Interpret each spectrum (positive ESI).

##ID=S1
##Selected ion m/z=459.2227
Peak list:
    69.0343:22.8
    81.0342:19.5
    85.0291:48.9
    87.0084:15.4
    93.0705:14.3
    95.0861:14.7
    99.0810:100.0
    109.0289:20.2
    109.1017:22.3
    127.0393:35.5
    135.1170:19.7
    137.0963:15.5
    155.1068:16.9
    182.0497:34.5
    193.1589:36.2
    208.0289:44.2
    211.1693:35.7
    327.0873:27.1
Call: C22H35O10+; most likely C22H34O10 as [M+H]+. No structure assigned. CE 27.5.
Peak assignments: 69.0343 C4H5O+; 81.0342 C5H5O+; 85.0291 C4H5O2+; 87.0084 C3H3O3+; 93.0705 C7H9+; 95.0861 C7H11+; 99.0810 C6H11O+; 109.0289 C6H5O2+; 109.1017 C8H13+; 127.0393 C6H7O3+; 135.1170 C10H15+; 137.0963 C9H13O+; 155.1068 C9H15O2+; 193.1589 C13H21O+; 211.1693 C13H23O2+

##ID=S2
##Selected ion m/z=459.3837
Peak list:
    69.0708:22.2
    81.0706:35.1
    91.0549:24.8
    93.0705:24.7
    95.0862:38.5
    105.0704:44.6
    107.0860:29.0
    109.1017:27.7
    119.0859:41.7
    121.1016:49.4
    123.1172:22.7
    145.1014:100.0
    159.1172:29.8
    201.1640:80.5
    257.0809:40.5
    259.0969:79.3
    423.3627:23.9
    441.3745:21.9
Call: C30H51O3+; most likely C30H50O3 as [M+H]+. No structure assigned. CE 27.5.
Peak assignments: 69.0708 C5H9+; 81.0706 C6H9+; 91.0549 C7H7+; 93.0705 C7H9+; 95.0862 C7H11+; 105.0704 C8H9+; 107.0860 C8H11+; 109.1017 C8H13+; 119.0859 C9H11+; 121.1016 C9H13+; 123.1172 C9H15+; 145.1014 C11H13+; 159.1172 C12H15+; 201.1640 C15H21+; 423.3627 C30H47O+ (2 H2O lost); 441.3745 C30H49O2+ (H2O lost)
Structure candidates for C30H50O3 [M+H]+, most likely first: 0.17 soyasapogenol B, CC1(C)CC(O)C2(C)CCC3(C)C(=CCC4C5(C)CCC(O)C(C)(CO)C5CCC43C)C2C1; 0.04 Rubiarbonol B, CC(C)C1CC(O)C2C1(C)CCC1(C)C3C(=CCC21C)C1(C)CCC(O)C(C)(C)C1CC3O; 0.79 none of these

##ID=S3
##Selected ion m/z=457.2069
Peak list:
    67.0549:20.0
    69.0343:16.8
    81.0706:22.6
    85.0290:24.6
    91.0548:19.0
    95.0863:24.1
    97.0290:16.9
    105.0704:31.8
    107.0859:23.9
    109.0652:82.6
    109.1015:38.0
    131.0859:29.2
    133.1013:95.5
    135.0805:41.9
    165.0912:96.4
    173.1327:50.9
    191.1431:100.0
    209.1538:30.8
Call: C22H33O10+; most likely C22H32O10 as [M+H]+. No structure assigned. CE 27.5.
Peak assignments: 67.0549 C5H7+; 69.0343 C4H5O+; 81.0706 C6H9+; 85.0290 C4H5O2+; 91.0548 C7H7+; 95.0863 C7H11+; 97.0290 C5H5O2+; 105.0704 C8H9+; 107.0859 C8H11+; 109.0652 C7H9O+; 109.1015 C8H13+; 131.0859 C10H11+; 133.1013 C10H13+; 135.0805 C9H11O+; 165.0912 C10H13O2+; 173.1327 C13H17+; 191.1431 C13H19O+; 209.1538 C13H21O2+
Structure candidates for C22H32O10 [M+H]+, most likely first: 0.08 CC1=CC(=O)CC(C)(C)C1C=CC(C)OC1OC(COC(=O)CC(=O)O)C(O)C(O)C1O (in silico); 0.04 CC(=O)C=CC1=C(C)CC(OC2OC(COC(=O)CC(=O)O)C(O)C(O)C2O)CC1(C)C (in silico); 0.88 none of these

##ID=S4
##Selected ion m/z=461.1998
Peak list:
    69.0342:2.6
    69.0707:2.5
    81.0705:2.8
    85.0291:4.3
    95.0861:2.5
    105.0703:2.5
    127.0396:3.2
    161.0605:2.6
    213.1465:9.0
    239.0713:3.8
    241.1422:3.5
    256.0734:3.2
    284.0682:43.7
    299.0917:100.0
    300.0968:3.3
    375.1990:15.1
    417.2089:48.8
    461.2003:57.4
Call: Losses from the precursor: C3H2O3 to 375.1990. Formula candidates: C25H33O6S+ (73% of fragment height). CE 27.5.

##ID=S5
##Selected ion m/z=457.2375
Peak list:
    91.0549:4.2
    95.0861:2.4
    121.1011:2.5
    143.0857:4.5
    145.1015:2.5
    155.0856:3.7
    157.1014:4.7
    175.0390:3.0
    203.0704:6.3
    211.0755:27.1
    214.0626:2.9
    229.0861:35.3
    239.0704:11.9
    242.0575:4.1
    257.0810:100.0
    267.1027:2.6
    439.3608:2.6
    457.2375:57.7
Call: Formula candidates: C30H33O4+ (93% of fragment height). Top candidate: [M+H]+ of C30H32O4. If C30H33O4+: main product ions: 257.0810 C15H13O4+, 239.0704 C15H11O3+, 229.0861 C14H13O3+, 211.0755 C14H11O2+, 203.0704 C12H11O3+, 157.1014 C12H13+, 143.0857 C11H11+, 91.0549 C7H7+. CE 27.5.

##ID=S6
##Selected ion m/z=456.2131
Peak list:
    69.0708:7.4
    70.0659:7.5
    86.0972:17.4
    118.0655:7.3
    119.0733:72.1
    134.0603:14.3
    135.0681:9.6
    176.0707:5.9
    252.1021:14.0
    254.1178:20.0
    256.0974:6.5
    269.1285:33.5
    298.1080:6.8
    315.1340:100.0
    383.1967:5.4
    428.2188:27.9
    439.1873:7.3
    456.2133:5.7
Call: [M+H]+ of C24H29N3O6; a weak lead is Renieramide, CC(C)CC1NC(=O)C(N)Cc2ccc(O)c(c2)Oc2ccc(cc2)CC(C(=O)O)NC1=O or something close to it. Likely class: Carboxylic acids and derivatives. CE 27.5.
Peak assignments: 69.0708 C5H9+; 70.0659 C4H8N+; 86.0972 C5H12N+; 118.0655 C8H8N+; 119.0733 C8H9N+•; 134.0603 C8H8NO+; 176.0707 C10H10NO2+; 252.1021 C16H14NO2+; 254.1178 C16H16NO2+; 256.0974 C15H14NO3+; 269.1285 C16H17N2O2+; 298.1080 C17H16NO4+; 315.1340 C17H19N2O4+; 383.1967 C22H27N2O4+ (C2H3NO2 lost); 428.2188 C23H30N3O5+ (CO lost); 439.1873 C24H27N2O6+ (NH3 lost); 456.2133 C24H30N3O6+ precursor
Structure candidates for C24H29N3O6 [M+H]+, most likely first: 0.35 Renieramide, CC(C)CC1NC(=O)C(N)Cc2ccc(O)c(c2)Oc2ccc(cc2)CC(C(=O)O)NC1=O; 0.07 CCC(C)C1NC(=O)C(N)Cc2ccc(O)c(c2)Oc2ccc(cc2)CC(C(=O)O)NC1=O (in silico); 0.58 none of these

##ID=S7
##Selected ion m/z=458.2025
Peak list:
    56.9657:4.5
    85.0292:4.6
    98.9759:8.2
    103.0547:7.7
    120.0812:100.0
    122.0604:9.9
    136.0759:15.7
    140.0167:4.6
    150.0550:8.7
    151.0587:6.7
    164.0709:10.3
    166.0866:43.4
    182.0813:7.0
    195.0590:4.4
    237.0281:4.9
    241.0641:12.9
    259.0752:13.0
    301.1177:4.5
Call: Small ions: 166.0866 C9H12NO2+, 136.0759 C8H10NO+, 122.0604 C7H8NO+, 120.0812 C8H10N+, 103.0547 C8H7+. CE 27.5.

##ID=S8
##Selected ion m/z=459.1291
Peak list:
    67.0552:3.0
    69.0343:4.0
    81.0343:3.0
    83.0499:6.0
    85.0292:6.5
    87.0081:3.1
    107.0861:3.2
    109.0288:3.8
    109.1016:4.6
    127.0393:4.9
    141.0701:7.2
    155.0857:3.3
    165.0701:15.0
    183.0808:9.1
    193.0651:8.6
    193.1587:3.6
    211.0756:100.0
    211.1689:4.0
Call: Best ion formula, uncertain: C23H23O10+. CE 27.5.
Peak assignments: 69.0343 C4H5O+; 83.0499 C5H7O+; 85.0292 C4H5O2+; 109.1016 C8H13+; 127.0393 C6H7O3+; 141.0701 C11H9+; 165.0701 C13H9+; 183.0808 C13H11O+; 193.0651 C14H9O+; 211.0756 C14H11O2+

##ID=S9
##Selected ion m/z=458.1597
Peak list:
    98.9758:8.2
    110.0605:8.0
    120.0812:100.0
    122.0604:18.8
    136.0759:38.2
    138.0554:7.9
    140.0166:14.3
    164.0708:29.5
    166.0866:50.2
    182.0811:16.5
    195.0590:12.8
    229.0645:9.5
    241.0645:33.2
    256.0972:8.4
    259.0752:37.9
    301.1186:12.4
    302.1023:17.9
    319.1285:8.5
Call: C19H28N3O8S+; most likely C19H27N3O8S as [M+H]+. No structure assigned. CE 27.5.
Peak assignments: 110.0605 C6H8NO+; 120.0812 C8H10N+; 122.0604 C7H8NO+; 136.0759 C8H10NO+; 138.0554 C7H8NO2+; 140.0166 C6H6NOS+; 164.0708 C9H10NO2+; 166.0866 C9H12NO2+; 182.0811 C9H12NO3+; 195.0590 C9H11N2OS+; 301.1186 C16H17N2O4+; 319.1285 C16H19N2O5+

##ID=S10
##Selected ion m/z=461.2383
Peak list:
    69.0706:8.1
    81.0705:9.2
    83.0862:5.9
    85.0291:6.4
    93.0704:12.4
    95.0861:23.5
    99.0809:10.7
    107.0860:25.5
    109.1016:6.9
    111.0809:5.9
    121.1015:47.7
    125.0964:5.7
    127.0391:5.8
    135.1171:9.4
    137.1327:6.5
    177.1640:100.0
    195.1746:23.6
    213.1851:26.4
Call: C22H37O10+; most likely C22H36O10 as [M+H]+. No structure assigned. CE 27.5.
Peak assignments: 69.0706 C5H9+; 81.0705 C6H9+; 83.0862 C6H11+; 85.0291 C4H5O2+; 93.0704 C7H9+; 95.0861 C7H11+; 99.0809 C6H11O+; 107.0860 C8H11+; 109.1016 C8H13+; 111.0809 C7H11O+; 121.1015 C9H13+; 125.0964 C8H13O+; 127.0391 C6H7O3+; 135.1171 C10H15+; 137.1327 C10H17+; 177.1640 C13H21+; 195.1746 C13H23O+; 213.1851 C13H25O2+

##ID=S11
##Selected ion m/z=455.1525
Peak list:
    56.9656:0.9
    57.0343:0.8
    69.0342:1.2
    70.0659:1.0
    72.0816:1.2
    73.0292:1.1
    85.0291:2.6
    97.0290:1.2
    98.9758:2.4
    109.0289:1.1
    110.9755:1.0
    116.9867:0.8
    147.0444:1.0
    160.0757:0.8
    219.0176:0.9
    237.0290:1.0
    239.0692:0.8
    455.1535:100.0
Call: Small ions: 160.0757 C10H10NO+, 109.0289 C6H5O2+, 97.0290 C5H5O2+. CE 27.5.

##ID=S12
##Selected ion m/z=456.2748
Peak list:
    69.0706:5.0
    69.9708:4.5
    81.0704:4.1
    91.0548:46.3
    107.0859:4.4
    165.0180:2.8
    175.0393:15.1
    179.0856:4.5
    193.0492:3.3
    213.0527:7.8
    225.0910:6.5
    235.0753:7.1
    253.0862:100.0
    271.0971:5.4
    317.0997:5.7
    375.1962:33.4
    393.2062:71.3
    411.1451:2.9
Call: Best ion formula, uncertain: C27H38NO5+. CE 27.5.
Peak assignments: 69.0706 C5H9+; 81.0704 C6H9+; 91.0548 C7H7+; 107.0859 C8H11+; 175.0393 C10H7O3+; 179.0856 C14H11+; 225.0910 C15H13O2+; 235.0753 C16H11O2+; 253.0862 C16H13O3+; 271.0971 C16H15O4+; 375.1962 C25H27O3+ (C2H11NO2 lost); 393.2062 C25H29O4+ (C2H9NO lost)

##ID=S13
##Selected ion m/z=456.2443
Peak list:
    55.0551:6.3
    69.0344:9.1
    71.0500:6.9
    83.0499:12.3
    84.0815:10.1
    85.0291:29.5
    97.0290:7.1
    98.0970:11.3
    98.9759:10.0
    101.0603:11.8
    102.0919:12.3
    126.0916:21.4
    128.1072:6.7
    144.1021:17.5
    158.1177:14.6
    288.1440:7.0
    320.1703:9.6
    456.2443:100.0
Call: Best ion formula, uncertain: C19H38NO11+. CE 27.5.
Peak assignments: 55.0551 C4H7+; 69.0344 C4H5O+; 71.0500 C4H7O+; 83.0499 C5H7O+; 85.0291 C4H5O2+; 97.0290 C5H5O2+; 101.0603 C5H9O2+; 158.1177 C8H16NO2+; 320.1703 C14H26NO7+; 456.2443 C19H38NO11+ precursor

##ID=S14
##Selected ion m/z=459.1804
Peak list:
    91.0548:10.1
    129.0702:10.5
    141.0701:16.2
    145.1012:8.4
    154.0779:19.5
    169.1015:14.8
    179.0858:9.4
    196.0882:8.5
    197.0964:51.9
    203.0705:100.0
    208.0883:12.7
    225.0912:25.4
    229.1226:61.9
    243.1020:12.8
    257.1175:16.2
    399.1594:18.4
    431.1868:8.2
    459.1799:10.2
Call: Best ion formula, uncertain: C28H27O6+. CE 27.5.
Peak assignments: 91.0548 C7H7+; 129.0702 C10H9+; 141.0701 C11H9+; 145.1012 C11H13+; 154.0779 C12H10+•; 169.1015 C13H13+; 179.0858 C14H11+; 197.0964 C14H13O+; 203.0705 C12H11O3+; 208.0883 C15H12O+•; 225.0912 C15H13O2+; 229.1226 C15H17O2+; 243.1020 C15H15O3+; 257.1175 C16H17O3+; 399.1594 C26H23O4+ (C2H4O2 lost); 431.1868 C27H27O5+ (CO lost); 459.1799 C28H27O6+ precursor

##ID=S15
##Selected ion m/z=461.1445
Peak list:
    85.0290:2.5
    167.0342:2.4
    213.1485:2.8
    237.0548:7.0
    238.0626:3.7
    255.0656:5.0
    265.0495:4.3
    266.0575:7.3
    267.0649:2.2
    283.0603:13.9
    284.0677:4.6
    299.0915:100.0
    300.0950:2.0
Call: [M+H]+ of C23H24O10; a weak lead is 6,4'-Dimethoxyisoflavone-7-glucoside, COc1ccc(-c2coc3cc(OC4OC(CO)C(O)C(O)C4O)c(OC)cc3c2=O)cc1 or something close to it. CE 27.5.
Peak assignments: 237.0548 C15H9O3+; 255.0656 C15H11O4+; 265.0495 C16H9O4+; 283.0603 C16H11O5+; 299.0915 C17H15O5+

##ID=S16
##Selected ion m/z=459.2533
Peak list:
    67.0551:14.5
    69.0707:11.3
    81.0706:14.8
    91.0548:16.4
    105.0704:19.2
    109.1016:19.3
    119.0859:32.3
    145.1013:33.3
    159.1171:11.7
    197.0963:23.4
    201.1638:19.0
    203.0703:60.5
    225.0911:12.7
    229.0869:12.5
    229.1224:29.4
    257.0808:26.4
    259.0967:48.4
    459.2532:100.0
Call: Formula candidates: C30H35O4+ (88% of fragment height). If C30H35O4+: fragment formulas: 259.0967 C15H15O4+, 257.0808 C15H13O4+, 229.1224 C15H17O2+, 229.0869 C14H13O3+, 225.0911 C15H13O2+, 203.0703 C12H11O3+, 201.1638 C15H21+, 197.0963 C14H13O+, 159.1171 C12H15+, 145.1013 C11H13+, 119.0859 C9H11+, 109.1016 C8H13+, 105.0704 C8H9+, 91.0548 C7H7+, 81.0706 C6H9+, 69.0707 C5H9+, 67.0551 C5H7+. CE 27.5.

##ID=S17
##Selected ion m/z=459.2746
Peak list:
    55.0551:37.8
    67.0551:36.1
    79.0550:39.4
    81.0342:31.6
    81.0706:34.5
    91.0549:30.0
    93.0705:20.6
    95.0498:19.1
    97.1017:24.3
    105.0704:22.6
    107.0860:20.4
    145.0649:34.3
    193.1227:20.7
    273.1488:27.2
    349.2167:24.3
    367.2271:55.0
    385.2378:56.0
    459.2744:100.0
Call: C27H39O6+; most likely C27H38O6 as [M+H]+. No structure assigned. CE 27.5.
Peak assignments: 55.0551 C4H7+; 67.0551 C5H7+; 79.0550 C6H7+; 81.0342 C5H5O+; 81.0706 C6H9+; 91.0549 C7H7+; 93.0705 C7H9+; 95.0498 C6H7O+; 97.1017 C7H13+; 105.0704 C8H9+; 107.0860 C8H11+; 145.0649 C10H9O+; 193.1227 C12H17O2+; 273.1488 C17H21O3+; 349.2167 C24H29O2+; 367.2271 C24H31O3+ (C3H8O3 lost); 385.2378 C24H33O4+ (C3H6O2 lost); 459.2744 C27H39O6+ precursor

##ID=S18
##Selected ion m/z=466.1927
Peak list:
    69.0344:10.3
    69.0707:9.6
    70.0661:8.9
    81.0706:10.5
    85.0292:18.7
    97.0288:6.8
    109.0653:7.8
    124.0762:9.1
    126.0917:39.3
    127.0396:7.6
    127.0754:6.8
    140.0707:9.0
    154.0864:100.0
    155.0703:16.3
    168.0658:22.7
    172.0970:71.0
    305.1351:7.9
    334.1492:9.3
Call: Best ion formula, uncertain: C19H32NO12+. CE 27.5.
Peak assignments: 69.0344 C4H5O+; 69.0707 C5H9+; 70.0661 C4H8N+; 81.0706 C6H9+; 85.0292 C4H5O2+; 97.0288 C5H5O2+; 109.0653 C7H9O+; 124.0762 C7H10NO+; 126.0917 C7H12NO+; 127.0396 C6H7O3+; 127.0754 C7H11O2+; 140.0707 C7H10NO2+; 154.0864 C8H12NO2+; 155.0703 C8H11O3+; 168.0658 C8H10NO3+; 172.0970 C8H14NO3+; 334.1492 C14H24NO8+

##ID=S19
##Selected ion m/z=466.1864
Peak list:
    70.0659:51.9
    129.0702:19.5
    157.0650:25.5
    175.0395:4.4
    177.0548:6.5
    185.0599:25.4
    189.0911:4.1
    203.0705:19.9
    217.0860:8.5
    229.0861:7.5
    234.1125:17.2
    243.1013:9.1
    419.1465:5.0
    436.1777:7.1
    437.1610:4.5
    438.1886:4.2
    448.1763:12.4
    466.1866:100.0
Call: C26H28NO7+; most likely C26H27NO7 as [M+H]+. No structure assigned. CE 27.5.
Peak assignments: 70.0659 C4H8N+; 129.0702 C10H9+; 157.0650 C11H9O+; 175.0395 C10H7O3+; 177.0548 C10H9O3+; 185.0599 C12H9O2+; 189.0911 C12H13O2+; 203.0705 C12H11O3+; 217.0860 C13H13O3+; 229.0861 C14H13O3+; 234.1125 C13H16NO3+; 243.1013 C15H15O3+; 437.1610 C25H25O7+ (CH3N lost); 448.1763 C26H26NO6+ (H2O lost); 466.1866 C26H28NO7+ precursor

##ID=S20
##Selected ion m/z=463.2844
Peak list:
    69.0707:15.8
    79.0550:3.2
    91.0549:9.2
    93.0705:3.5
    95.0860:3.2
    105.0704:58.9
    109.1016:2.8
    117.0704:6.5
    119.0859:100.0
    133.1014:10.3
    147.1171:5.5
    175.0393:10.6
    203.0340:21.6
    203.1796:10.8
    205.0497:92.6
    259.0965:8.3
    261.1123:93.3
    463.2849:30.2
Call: Best ion formula, uncertain: C30H39O4+. CE 27.5.
Peak assignments: 69.0707 C5H9+; 91.0549 C7H7+; 105.0704 C8H9+; 117.0704 C9H9+; 119.0859 C9H11+; 133.1014 C10H13+; 147.1171 C11H15+; 175.0393 C10H7O3+; 203.0340 C11H7O4+; 203.1796 C15H23+; 205.0497 C11H9O4+; 259.0965 C15H15O4+; 261.1123 C15H17O4+; 463.2849 C30H39O4+ precursor

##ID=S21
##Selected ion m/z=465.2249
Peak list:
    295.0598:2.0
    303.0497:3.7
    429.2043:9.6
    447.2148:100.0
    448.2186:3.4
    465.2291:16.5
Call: Losses from the precursor: H2O to 447.2148. Formula candidates: C21H38O9P+ (76% of fragment height); C26H34NaO6+ (76% of fragment height). CE 27.5.

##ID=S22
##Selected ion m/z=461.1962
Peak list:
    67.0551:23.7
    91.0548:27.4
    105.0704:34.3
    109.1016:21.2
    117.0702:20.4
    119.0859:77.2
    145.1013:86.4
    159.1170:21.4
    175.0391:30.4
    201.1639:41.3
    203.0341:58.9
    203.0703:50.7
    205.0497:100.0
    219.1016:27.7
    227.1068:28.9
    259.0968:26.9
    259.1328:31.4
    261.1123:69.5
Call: Formula candidates: C28H29O6+ (96% of fragment height). Top candidate: [M+H]+ of C28H28O6. If C28H29O6+: fragment formulas: 261.1123 C15H17O4+, 259.1328 C16H19O3+, 259.0968 C15H15O4+, 227.1068 C15H15O2+, 219.1016 C13H15O3+, 205.0497 C11H9O4+, 203.0703 C12H11O3+, 203.0341 C11H7O4+, 201.1639 C15H21+, 175.0391 C10H7O3+, 159.1170 C12H15+, 145.1013 C11H13+, 119.0859 C9H11+, 117.0702 C9H9+, 109.1016 C8H13+, 105.0704 C8H9+, 91.0548 C7H7+, 67.0551 C5H7+. CE 27.5.

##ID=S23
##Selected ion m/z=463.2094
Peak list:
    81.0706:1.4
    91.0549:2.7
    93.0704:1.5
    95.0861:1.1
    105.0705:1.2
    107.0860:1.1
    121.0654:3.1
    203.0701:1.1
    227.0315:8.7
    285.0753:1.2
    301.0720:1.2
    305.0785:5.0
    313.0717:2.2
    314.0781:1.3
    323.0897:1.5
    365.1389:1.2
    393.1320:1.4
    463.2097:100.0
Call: Small ions: 121.0654 C8H9O+, 107.0860 C8H11+, 95.0861 C7H11+, 93.0704 C7H9+. Formula candidates: C26H32NaO6+ (77% of fragment height). CE 27.5.

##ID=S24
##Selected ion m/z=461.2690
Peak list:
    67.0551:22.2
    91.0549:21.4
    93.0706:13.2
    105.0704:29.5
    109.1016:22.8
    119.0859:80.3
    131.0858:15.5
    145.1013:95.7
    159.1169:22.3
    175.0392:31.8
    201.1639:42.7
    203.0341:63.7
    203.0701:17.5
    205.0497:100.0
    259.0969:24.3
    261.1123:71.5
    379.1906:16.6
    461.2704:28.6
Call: Best ion formula, uncertain: C30H37O4+. CE 27.5.
Peak assignments: 67.0551 C5H7+; 91.0549 C7H7+; 93.0706 C7H9+; 105.0704 C8H9+; 109.1016 C8H13+; 119.0859 C9H11+; 131.0858 C10H11+; 145.1013 C11H13+; 159.1169 C12H15+; 175.0392 C10H7O3+; 201.1639 C15H21+; 203.0341 C11H7O4+; 203.0701 C12H11O3+; 205.0497 C11H9O4+; 259.0969 C15H15O4+; 261.1123 C15H17O4+; 379.1906 C24H27O4+ (C6H10 lost); 461.2704 C30H37O4+ precursor

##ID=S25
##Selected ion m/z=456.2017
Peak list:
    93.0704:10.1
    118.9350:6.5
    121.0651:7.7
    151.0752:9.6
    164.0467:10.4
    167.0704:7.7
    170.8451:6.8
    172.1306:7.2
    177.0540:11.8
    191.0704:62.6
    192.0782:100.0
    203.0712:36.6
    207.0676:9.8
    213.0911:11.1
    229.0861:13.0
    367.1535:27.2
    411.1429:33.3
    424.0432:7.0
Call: Small ions: 167.0704 C9H11O3+, 121.0651 C8H9O+, 93.0704 C7H9+. CE 27.5.

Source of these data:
Organism listed for the study: Amorpha fruticosa
Mass spectrometer: Q Exactive
Study: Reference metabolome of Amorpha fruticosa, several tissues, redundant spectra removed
